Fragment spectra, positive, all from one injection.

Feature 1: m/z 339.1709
strong (>30%): 339.1708 [C20H23N2O3+ (precursor)]
medium (5-30%): 295.1811 [C19H23N2O+] 266.1542 [C18H20NO+] 252.1383 [C17H18NO+] 90.9768 80.9480 238.1227 [C16H16NO+] 316.0484 138.0203 219.2781 112.1314 118.9833 117.0248
-> C20H23N2O3+; most likely C20H22N2O3 as [M+H]+. No structure assigned. tR 2.3 min.

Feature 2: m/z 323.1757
strong (>30%): 323.1756 [C20H23N2O2+ (precursor)]
medium (5-30%): 279.1859 [C19H23N2+] 236.1435 [C17H18N+] 250.1586 [C18H20N+] 222.1280 [C16H16N+] 280.1340 [C18H18NO2+] 266.1177 [C17H16NO2+] 280.1897
weak (<5%): 210.1280 [C15H16N+] 237.1470 250.1461 262.1591 [C19H20N+] 134.0969 [C9H12N+] 294.1355 281.1366 223.1313 194.0965 [C14H12N+] 300.8788 224.1436 62.9824 113.9308
-> [M+H]+ of C20H22N2O2; best candidate, uncertain: Apovincaminic acid, CCC12C=C(C(=O)O)n3c4c(c5ccccc53)CCN(CCC1)C42. tR 2.7 min.
Structure candidates for C20H22N2O2 [M+H]+, most likely first: Apovincaminic acid, CCC12C=C(C(=O)O)n3c4c(c5ccccc53)CCN(CCC1)C42: 0.53 | CCC12CC3C(=O)OC1CCN1CCc4c(n3c3ccccc43)C12: 0.04 | none of these: 0.43

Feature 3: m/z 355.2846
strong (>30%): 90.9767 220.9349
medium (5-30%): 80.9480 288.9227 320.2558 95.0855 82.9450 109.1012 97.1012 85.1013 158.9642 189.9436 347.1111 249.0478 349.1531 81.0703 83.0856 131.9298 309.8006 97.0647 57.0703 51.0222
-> Best ion formula, uncertain: C21H39O4+. The call may need more than this one scan. Some main peaks are unassigned, so the spectrum may be mixed. tR 5.6 min.

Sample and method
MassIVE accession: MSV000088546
